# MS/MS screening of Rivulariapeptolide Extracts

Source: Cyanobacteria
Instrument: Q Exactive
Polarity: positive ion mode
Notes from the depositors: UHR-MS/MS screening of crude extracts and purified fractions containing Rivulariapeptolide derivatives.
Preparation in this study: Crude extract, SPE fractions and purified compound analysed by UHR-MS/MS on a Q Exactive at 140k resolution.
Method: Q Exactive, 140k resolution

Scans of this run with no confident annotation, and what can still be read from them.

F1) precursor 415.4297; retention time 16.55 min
strong (>30%): 415.430 [precursor]
medium (5-30%): 81.071 [C6H9+] 83.086 [C6H11+] 95.086 [C7H11+] 97.102 [C7H13+] 109.102 [C8H13+] 111.117 [C8H15+] 123.117 [C9H15+] 135.117 [C10H15+]
weak (<5%): 121.101 [C9H13+]
Call: Best ion formula, uncertain: C30H55+.

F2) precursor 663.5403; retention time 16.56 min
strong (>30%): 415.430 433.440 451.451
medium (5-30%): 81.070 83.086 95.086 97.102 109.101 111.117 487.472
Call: Ion C37H75O9+, likely [M+H]+ of C37H74O9; structure open. Much of the strong signal is not assigned to this ion.

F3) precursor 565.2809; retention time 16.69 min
strong (>30%): 533.255 [C33H33N4O3+] 565.281 [precursor]
weak (<5%): 287.162 315.193 503.244 537.286
Call: Best ion formula, uncertain: C34H37N4O4+. Class: Tetrapyrroles and derivatives.
Structure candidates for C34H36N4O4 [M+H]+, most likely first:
- C=Cc1c2[nH]c(c1C)C=C1NC(=C3c4[nH]c(c(C)c4C(=O)C3C(=O)OC)C=c3[nH]c(c(C=O)c3CC)=C2)C(CC)C1C 16%
- C=Cc1c2[nH]c(c1C)C=C1NC(=C3c4[nH]c(c(C)c4C(=O)C3C(=O)OC)C=c3[nH]c(c(C)c3C)=C2)C(CCC=O)C1C 4%
- C=CC1=C(C)c2cc3[nH]c(cc4[nH]c(cc5nc(cc1n2)C(C)=C5CC)c(C)c4C(=O)OC)c(CCC(=O)OC)c3C 4%
- none of these 76%

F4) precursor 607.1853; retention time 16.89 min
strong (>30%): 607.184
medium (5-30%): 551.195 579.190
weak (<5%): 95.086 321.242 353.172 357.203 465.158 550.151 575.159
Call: Precursor loses CO to 579.190, CH4O to 575.159. Low-mass fragments fit 95.086 C7H11+. No formula scored well. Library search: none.

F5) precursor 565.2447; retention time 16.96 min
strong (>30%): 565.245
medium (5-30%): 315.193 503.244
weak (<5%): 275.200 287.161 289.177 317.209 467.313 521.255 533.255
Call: Precursor loses CO2 to 521.255. Formula candidates: C27H42NaO9S+ (92% of fragment height). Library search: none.

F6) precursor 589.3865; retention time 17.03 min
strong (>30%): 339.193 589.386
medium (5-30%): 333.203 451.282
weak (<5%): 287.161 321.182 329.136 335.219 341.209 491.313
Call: Formula candidates: C36H54NaO5+ (100% of fragment height). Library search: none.

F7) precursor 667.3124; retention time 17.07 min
strong (>30%): 667.312 [precursor]
medium (5-30%): 345.216 535.270 [C33H35N4O3+] 552.273 [C33H36N4O4+•] 579.260 [C34H35N4O5+] 607.255 [C35H35N4O6+] 623.323 [C37H43N4O5+] 625.265 [C35H37N4O7+] 649.302 [C38H41N4O6+]
weak (<5%): 563.265 [C34H35N4O4+]
Call: Ion C38H43N4O7+, likely [M+H]+ of C38H42N4O7; structure open.

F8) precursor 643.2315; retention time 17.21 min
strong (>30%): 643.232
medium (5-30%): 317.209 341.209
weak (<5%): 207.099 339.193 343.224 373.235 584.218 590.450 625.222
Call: Precursor loses H2O to 625.222. No formula scored well. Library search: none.

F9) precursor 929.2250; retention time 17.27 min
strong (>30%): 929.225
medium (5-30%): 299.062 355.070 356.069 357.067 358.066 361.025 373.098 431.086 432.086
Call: Likely siloxane background ion.

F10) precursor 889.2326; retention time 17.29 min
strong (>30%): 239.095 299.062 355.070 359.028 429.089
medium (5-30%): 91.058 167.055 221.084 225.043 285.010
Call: Likely siloxane background ion.

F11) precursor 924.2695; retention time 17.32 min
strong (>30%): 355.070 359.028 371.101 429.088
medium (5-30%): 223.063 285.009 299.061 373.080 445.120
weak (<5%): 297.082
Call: Likely siloxane background ion.

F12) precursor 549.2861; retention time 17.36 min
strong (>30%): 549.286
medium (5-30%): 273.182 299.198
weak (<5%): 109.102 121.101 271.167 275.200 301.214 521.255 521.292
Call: Formula candidates: C28H46NaO7S+ (96% of fragment height). If right, neutral C28H46O7S, [M+Na]+. If C28H46NaO7S+: peaks explained: 521.255 C26H42NaO7S+, 301.214 C18H30NaO2+, 299.198 C18H28NaO2+, 273.182 C16H26NaO2+, 271.167 C16H24NaO2+. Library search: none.

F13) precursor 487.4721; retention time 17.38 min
strong (>30%): 81.070 [C6H9+] 95.086 [C7H11+] 97.102 [C7H13+] 111.117 [C8H15+] 415.430 [C30H55+] 433.440 [C30H57O+]
medium (5-30%): 83.086 [C6H11+] 109.102 [C8H13+] 123.117 [C9H15+] 137.133 [C10H17+]
Call: Tentatively triacontane-1,3,27,29-tetrol, CC(O)CC(O)CCCCCCCCCCCCCCCCCCCCCCCC(O)CCO or a related isomer (C30H62O4, [M+H]+). Class: Fatty Acyls.
Structure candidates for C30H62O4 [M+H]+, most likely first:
- triacontane-1,3,27,29-tetrol, CC(O)CC(O)CCCCCCCCCCCCCCCCCCCCCCCC(O)CCO 14%
- none of these 86%

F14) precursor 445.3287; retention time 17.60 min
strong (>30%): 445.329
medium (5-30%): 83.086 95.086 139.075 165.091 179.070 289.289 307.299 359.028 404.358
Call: Low-mass fragments fit 139.075 C8H11O2+, 95.086 C7H11+. No formula scored well. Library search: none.

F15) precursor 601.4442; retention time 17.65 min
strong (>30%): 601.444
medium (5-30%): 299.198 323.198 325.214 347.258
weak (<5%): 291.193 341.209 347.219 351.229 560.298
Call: Formula candidates: C35H62NaO6+ (88% of fragment height). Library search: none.
